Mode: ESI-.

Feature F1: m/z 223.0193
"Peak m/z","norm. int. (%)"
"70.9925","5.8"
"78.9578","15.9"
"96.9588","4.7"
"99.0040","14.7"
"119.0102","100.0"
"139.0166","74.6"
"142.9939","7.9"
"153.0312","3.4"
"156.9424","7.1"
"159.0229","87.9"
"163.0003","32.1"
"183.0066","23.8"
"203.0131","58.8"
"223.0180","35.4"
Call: Tentative composition C6H5F6O2-. tR 1.5 min. Collision energy 35.

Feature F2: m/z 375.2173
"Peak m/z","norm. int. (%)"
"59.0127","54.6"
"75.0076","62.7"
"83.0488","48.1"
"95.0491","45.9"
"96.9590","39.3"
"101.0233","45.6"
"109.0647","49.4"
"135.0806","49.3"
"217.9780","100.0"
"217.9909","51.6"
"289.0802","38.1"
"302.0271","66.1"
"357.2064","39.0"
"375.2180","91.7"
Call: Composition C22H31O5-; not identified further. tR 1.5 min. Collision energy 35.

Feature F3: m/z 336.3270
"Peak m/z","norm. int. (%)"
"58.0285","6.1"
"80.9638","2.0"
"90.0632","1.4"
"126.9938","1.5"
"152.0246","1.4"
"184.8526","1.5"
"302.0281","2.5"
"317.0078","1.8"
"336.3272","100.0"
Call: Tentative composition C22H42NO-. This scan alone may not settle the call. tR 1.5 min. Collision energy 35.

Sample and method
MS platform: Q Exactive
Study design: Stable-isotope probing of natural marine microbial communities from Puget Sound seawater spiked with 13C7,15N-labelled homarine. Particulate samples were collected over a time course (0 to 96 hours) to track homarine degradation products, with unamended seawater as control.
Sample: treatment: 13C7,15N-labelled homarine; method: HILIC negative mode DDA; dose: 90 nM; setting: Puget Sound seawater, 8 m depth, summer; latitude and longitude as deposited: 48.15 N, 123.01 W; material: marine particulate matter on filter; time: 96 hours
Dataset: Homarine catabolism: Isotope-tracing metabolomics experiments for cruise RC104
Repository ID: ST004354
